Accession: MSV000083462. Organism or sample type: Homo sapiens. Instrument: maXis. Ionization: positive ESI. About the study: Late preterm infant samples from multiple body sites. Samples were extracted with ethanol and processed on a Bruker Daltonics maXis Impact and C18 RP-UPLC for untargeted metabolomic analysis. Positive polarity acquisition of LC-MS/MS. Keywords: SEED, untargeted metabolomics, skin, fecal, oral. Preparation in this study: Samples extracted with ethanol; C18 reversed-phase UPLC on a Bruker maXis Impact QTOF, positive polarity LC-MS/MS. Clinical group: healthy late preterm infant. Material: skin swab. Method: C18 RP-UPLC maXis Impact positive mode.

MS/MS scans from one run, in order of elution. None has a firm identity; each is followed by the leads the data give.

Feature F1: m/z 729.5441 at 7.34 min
729.5416: 7 <C37H77O13+ precursor>;
727.4463: 6;
726.4802: 4;
663.4764: 4 <C35H67O11+>;
428.2796: 5;
406.2633: 3;
315.2917: 7 <C19H39O3+>;
309.1937: 3;
271.2657: 5 <C17H35O2+>;
227.2376: 7 <C15H31O+>;
221.1416: 12;
183.2127: 12 <C13H27+>;
178.1180: 5;
177.1147: 43;
175.0998: 7;
134.0918: 7;
133.0875: 100 <C6H13O3+>;
131.0741: 4;
127.1503: 5;
117.0941: 10;
113.1341: 7 <C8H17+>;
111.1181: 5 <C8H15+>;
99.1178: 4;
89.0619: 40;
87.0447: 4 <C4H7O2+>;
85.1034: 8;
71.0881: 5
Assignment: Best ion formula, uncertain: C37H77O13+. This ion alone may not settle the call. (p = 0.83)

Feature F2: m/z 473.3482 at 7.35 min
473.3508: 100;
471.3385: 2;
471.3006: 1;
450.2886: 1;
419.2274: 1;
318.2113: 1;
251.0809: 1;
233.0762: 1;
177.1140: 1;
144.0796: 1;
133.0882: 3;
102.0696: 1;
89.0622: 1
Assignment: Best ion formula, uncertain: C24H50NaO7+. This scan alone may not settle the call.

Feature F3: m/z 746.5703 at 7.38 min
746.5704: 56 <C37H80NO13+ precursor>;
730.5485: 10;
729.5435: 25 <C37H77O13+>;
547.3373: 7 <C24H51O13+>;
353.2227: 3;
315.2922: 7 <C19H39O3+>;
309.1978: 5;
271.2676: 10;
265.1683: 6;
227.2376: 4;
221.1414: 13;
183.2129: 12 <C13H27+>;
178.1169: 4;
177.1145: 47;
175.0975: 5 <C8H15O4+>;
141.1652: 4;
134.0907: 6;
133.0875: 100 <C6H13O3+>;
131.0718: 5 <C6H11O3+>;
127.1495: 7 <C9H19+>;
117.0934: 8;
113.1338: 7 <C8H17+>;
99.1177: 5 <C7H15+>;
89.0618: 42 <C4H9O2+>;
87.0469: 3;
85.1029: 6 <C6H13+>
Assignment: Best ion formula, uncertain: C37H80NO13+. This scan alone may not settle the call. (p = 0.82)

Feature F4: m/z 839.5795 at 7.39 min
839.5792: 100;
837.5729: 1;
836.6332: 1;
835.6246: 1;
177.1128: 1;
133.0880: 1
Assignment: Best ion formula, uncertain: C41H84NaO15+. This scan alone may not settle the call.

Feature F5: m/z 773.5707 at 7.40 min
773.5699: 6 <C39H81O14+ precursor>;
770.5047: 6;
741.4346: 6;
739.4323: 4;
724.4630: 4;
707.4995: 5 <C37H71O12+>;
450.2850: 4;
315.2924: 10 <C19H39O3+>;
309.1957: 4;
272.2685: 3;
271.2672: 8;
265.1679: 3;
227.2372: 5 <C15H31O+>;
221.1393: 15 <C10H21O5+>;
184.2169: 4;
183.2127: 22 <C13H27+>;
178.1144: 3;
177.1142: 49 <C8H17O4+>;
175.1005: 6;
161.1191: 4;
141.1646: 5 <C10H21+>;
134.0889: 9;
133.0876: 100 <C6H13O3+>;
131.0746: 4;
127.1494: 9 <C9H19+>;
117.0928: 10 <C6H13O2+>;
113.1331: 7 <C8H17+>;
99.1195: 9;
90.0648: 4;
89.0616: 46 <C4H9O2+>;
87.0458: 5 <C4H7O2+>;
85.1039: 9;
71.0874: 4 <C5H11+>
Assignment: Best ion formula, uncertain: C39H81O14+. This ion alone may not settle the call. (p = 0.68)

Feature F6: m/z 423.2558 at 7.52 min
237.0545: 4;
199.0025: 16;
181.9956: 5;
180.9918: 100 <C4H6O6P+>;
162.9812: 33 <C4H4O5P+>;
152.9967: 48 <C3H6O5P+>;
134.9858: 11 <C3H4O4P+>;
89.0620: 3
Assignment: Tentatively dibutyl 2-dibutoxyphosphorylbutanedioate, CCCCOC(=O)CC(C(=O)OCCCC)P(=O)(OCCCC)OCCCC (C20H39O7P, [M+H]+). This scan alone may not settle the call. (p = 0.52).
Chance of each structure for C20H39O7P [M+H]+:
  dibutyl 2-dibutoxyphosphorylbutanedioate, CCCCOC(=O)CC(C(=O)OCCCC)P(=O)(OCCCC)OCCCC (0.52)
  something else (0.48)

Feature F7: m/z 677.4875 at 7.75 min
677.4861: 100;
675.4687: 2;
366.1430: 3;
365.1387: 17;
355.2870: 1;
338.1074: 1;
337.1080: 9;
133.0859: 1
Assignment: Best ion formula, uncertain: C34H70NaO11+. This ion alone may not settle the call.

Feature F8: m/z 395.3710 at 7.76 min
395.3712: 80 <C29H47+ precursor>;
275.2762: 10 <C20H35+>;
255.2073: 9;
247.2468: 9;
213.1654: 21 <C16H21+>;
199.1499: 19 <C15H19+>;
195.1250: 12;
187.1478: 9 <C14H19+>;
185.1338: 13 <C14H17+>;
173.1348: 22 <C13H17+>;
171.1196: 15;
161.1330: 15 <C12H17+>;
160.1215: 13;
159.1186: 99 <C12H15+>;
157.1016: 21 <C12H13+>;
147.1185: 55 <C11H15+>;
146.1055: 9;
145.1028: 100 <C11H13+>;
143.0890: 14;
137.1347: 10;
135.1183: 16 <C10H15+>;
134.1081: 11;
133.1029: 60 <C10H13+>;
131.0865: 34 <C10H11+>;
123.1173: 13 <C9H15+>;
121.1019: 12 <C9H13+>;
119.0866: 19 <C9H11+>;
117.0720: 15 <C9H9+>;
109.1018: 18 <C8H13+>;
107.0869: 26 <C8H11+>;
105.0719: 20 <C8H9+>;
95.0881: 26;
93.0711: 11 <C7H9+>;
89.0612: 23;
81.0715: 18 <C6H9+>;
67.0563: 10
Assignment: Ion C29H47+, likely [M+H-2H2O]+ of C29H50O2; structure open. Likely class: Steroids and steroid derivatives. (p = 0.89)
